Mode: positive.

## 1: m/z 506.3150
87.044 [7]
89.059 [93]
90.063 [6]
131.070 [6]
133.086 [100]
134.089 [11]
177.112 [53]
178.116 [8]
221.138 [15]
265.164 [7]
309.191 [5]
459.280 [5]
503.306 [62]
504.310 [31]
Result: Low-mass fragments fit 133.086 C6H13O3+, 89.059 C4H9O2+, 87.044 C4H7O2+. tR 2.9 min.

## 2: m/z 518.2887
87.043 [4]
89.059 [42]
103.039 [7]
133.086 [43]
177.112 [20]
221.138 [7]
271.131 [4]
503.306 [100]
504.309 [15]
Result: Low-mass fragments fit 133.086 C6H13O3+, 103.039 C4H7O3+, 89.059 C4H9O2+. tR 2.9 min.

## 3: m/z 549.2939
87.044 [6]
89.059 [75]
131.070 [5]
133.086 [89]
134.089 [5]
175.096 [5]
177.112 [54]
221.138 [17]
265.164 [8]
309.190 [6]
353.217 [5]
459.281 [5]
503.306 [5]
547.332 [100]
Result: Low-mass fragments fit 133.086 C6H13O3+, 131.070 C6H11O3+, 89.059 C4H9O2+, 87.044 C4H7O2+. tR 2.9 min.

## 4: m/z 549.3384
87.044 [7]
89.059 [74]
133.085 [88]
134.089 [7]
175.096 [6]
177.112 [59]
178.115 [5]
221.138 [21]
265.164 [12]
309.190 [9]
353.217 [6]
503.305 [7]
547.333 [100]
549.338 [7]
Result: Low-mass fragments fit 133.085 C6H13O3+, 89.059 C4H9O2+, 87.044 C4H7O2+. tR 2.9 min.

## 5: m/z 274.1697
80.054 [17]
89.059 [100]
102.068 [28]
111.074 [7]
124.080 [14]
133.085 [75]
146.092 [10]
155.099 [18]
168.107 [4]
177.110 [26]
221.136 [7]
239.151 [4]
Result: Unassigned. tR 3.0 min.

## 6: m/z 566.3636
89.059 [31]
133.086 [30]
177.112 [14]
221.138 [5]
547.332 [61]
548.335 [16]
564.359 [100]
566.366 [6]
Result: Low-mass fragments fit 133.086 C6H13O3+, 89.059 C4H9O2+. tR 3.0 min.

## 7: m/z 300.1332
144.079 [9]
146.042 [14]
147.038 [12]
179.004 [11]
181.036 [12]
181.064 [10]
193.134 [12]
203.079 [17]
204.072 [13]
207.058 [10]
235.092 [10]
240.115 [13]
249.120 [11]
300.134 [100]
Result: Ion formula C16H18N3O3+; adduct and structure open. A better scan would help confirm this. tR 3.0 min.

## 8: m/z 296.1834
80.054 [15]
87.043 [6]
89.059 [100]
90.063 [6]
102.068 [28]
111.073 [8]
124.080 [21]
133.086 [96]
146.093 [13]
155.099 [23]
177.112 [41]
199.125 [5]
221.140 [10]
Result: Low-mass fragments fit 133.086 C6H13O3+, 89.059 C4H9O2+, 87.043 C4H7O2+. tR 3.0 min.

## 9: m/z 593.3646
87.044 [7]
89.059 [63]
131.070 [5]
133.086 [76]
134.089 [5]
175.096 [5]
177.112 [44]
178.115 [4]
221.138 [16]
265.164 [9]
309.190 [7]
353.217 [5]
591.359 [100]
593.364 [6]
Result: Low-mass fragments fit 133.086 C6H13O3+, 89.059 C4H9O2+, 87.044 C4H7O2+. tR 3.0 min.

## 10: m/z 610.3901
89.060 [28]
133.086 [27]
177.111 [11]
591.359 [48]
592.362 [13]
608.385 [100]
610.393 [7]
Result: Low-mass fragments fit 133.086 C6H13O3+, 89.060 C4H9O2+. tR 3.1 min.

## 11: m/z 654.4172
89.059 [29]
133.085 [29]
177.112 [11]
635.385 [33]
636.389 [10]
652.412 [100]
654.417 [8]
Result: Likely HO-PEG14-OH, OCCOCCOCCOCCOCCOCCOCCOCCOCCOCCOCCOCCOCCOCCO (C28H58O15, [M+NH4]+). Class: Organooxygen compounds. What was isolated is the M+2 isotope of that ion. tR 3.1 min.

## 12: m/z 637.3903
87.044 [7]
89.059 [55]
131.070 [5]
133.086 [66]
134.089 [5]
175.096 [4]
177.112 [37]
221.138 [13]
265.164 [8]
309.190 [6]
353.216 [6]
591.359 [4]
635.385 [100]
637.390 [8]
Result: Low-mass fragments fit 133.086 C6H13O3+, 89.059 C4H9O2+, 87.044 C4H7O2+. tR 3.1 min.

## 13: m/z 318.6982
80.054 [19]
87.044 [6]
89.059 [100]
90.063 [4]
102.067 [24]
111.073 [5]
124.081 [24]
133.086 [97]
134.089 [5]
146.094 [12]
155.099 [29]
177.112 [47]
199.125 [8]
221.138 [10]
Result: Low-mass fragments fit 89.059 C4H9O2+, 87.044 C4H7O2+. tR 3.1 min.

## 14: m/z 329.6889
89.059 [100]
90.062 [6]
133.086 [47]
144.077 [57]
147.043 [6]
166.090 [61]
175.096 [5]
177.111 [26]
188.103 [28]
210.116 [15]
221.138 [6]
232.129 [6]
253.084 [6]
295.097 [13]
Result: Low-mass fragments fit 89.059 C4H9O2+. tR 3.1 min.

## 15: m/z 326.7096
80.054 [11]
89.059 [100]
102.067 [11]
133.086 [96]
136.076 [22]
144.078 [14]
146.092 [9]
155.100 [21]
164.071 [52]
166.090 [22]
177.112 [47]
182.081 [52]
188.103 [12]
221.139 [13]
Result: Low-mass fragments fit 89.059 C4H9O2+. tR 3.1 min.

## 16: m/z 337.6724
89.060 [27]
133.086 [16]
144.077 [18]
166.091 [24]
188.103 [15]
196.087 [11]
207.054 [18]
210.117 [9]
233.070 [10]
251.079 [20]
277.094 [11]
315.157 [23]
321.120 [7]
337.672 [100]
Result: Low-mass fragments fit 133.086 C6H13O3+, 89.060 C4H9O2+. tR 3.1 min.

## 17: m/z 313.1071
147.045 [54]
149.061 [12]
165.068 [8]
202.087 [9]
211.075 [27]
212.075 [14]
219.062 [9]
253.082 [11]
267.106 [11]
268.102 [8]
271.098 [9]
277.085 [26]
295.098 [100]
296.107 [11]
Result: Ion formula C18H17O5+; adduct and structure open. A better scan would help confirm this. tR 3.1 min.

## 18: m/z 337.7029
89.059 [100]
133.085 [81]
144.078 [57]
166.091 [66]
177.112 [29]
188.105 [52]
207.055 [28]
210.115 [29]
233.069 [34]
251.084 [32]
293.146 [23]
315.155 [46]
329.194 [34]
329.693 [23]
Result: Low-mass fragments fit 89.059 C4H9O2+. tR 3.1 min.

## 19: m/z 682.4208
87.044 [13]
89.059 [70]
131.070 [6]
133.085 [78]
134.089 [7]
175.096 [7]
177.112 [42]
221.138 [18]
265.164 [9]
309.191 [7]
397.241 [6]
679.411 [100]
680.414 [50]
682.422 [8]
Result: Ion C29H64NO16+, likely [M+NH4]+ of C29H60O16; structure open. tR 3.1 min.
Fragment ions: 682.422 = C29H64NO16+ precursor; 309.191 = C14H29O7+; 265.164 = C12H25O6+; 221.138 = C10H21O5+; 177.112 = C8H17O4+; 175.096 = C8H15O4+; 133.085 = C6H13O3+; 131.070 = C6H11O3+; 89.059 = C4H9O2+; 87.044 = C4H7O2+

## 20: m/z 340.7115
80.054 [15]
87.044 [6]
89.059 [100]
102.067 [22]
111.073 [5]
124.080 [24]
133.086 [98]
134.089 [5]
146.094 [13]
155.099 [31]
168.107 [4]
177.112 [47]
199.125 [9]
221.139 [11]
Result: Low-mass fragments fit 133.086 C6H13O3+, 89.059 C4H9O2+, 87.044 C4H7O2+. tR 3.1 min.

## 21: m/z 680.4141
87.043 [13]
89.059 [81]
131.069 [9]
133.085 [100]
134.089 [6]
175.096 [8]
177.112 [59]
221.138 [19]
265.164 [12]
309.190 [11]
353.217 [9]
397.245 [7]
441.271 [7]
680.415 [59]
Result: Low-mass fragments fit 89.059 C4H9O2+, 87.043 C4H7O2+. tR 3.1 min.

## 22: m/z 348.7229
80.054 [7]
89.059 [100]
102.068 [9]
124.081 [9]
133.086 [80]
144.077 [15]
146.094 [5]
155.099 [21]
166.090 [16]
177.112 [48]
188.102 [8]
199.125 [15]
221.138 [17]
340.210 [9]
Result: Low-mass fragments fit 133.086 C6H13O3+, 89.059 C4H9O2+. tR 3.1 min.

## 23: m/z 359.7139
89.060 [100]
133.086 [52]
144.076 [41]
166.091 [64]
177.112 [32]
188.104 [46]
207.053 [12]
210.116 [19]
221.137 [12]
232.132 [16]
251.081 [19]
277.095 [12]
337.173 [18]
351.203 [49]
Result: Low-mass fragments fit 144.076 C5H10N3O2+, 133.086 C6H13O3+, 89.060 C4H9O2+. tR 3.2 min.

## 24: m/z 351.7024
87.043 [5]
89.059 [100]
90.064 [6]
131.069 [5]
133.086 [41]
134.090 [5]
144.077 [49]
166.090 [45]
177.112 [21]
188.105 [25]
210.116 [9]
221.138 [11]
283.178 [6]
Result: Low-mass fragments fit 133.086 C6H13O3+, 89.059 C4H9O2+, 87.043 C4H7O2+. tR 3.2 min.

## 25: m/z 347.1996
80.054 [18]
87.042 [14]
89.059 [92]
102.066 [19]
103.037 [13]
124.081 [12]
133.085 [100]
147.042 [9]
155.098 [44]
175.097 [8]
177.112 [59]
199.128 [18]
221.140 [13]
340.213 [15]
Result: Reads as magnesium adduct ion (MgC18H31N2OS+). tR 3.2 min.

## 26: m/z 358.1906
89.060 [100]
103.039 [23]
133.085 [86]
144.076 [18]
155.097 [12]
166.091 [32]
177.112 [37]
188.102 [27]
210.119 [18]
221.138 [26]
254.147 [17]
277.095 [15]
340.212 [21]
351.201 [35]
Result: Low-mass fragments fit 103.039 C4H7O3+, 89.060 C4H9O2+. tR 3.2 min.

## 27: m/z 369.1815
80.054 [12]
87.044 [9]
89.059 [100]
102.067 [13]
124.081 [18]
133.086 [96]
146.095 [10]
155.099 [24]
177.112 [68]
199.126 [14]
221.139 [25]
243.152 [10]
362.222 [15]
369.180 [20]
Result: Ion C21H25N2O4+, likely [M+H]+ of C21H24N2O4; structure open. A better scan would help confirm this. tR 3.2 min.
Fragment ions: 369.180 = C21H25N2O4+ precursor; 87.044 = C4H7O2+

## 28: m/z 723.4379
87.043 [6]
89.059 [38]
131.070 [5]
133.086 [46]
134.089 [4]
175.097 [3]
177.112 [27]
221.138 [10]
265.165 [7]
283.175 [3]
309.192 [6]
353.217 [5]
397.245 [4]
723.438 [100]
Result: Tentatively HO-PEG16-OH, OCCOCCOCCOCCOCCOCCOCCOCCOCCOCCOCCOCCOCCOCCOCCOCCO (C32H66O17, [M+H]+). Class: Organooxygen compounds. tR 3.2 min.
Fragment ions: 723.438 = C32H67O17+ precursor; 353.217 = C16H33O8+; 283.175 = C12H27O7+; 265.165 = C12H25O6+; 221.138 = C10H21O5+; 177.112 = C8H17O4+; 175.097 = C8H15O4+; 133.086 = C6H13O3+; 131.070 = C6H11O3+; 89.059 = C4H9O2+; 87.043 = C4H7O2+
Ranked candidates for C32H66O17 [M+H]+: HO-PEG16-OH, OCCOCCOCCOCCOCCOCCOCCOCCOCCOCCOCCOCCOCCOCCOCCOCCO: 70%; none of these: 30%

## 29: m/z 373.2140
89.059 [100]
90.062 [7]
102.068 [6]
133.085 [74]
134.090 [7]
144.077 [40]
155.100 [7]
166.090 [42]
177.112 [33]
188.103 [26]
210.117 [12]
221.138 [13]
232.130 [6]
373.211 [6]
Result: Reads as magnesium adduct ion (MgC11H33N4O8+). tR 3.2 min.

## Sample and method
Organism or sample type: Homo sapiens
Mass spectrometer: maXis
Study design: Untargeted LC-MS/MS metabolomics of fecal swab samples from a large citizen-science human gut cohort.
Material: feces
Extract: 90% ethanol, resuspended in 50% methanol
Clinical group: unhealthy (not otherwise specified)
Data set: AmericanGut3K dataset
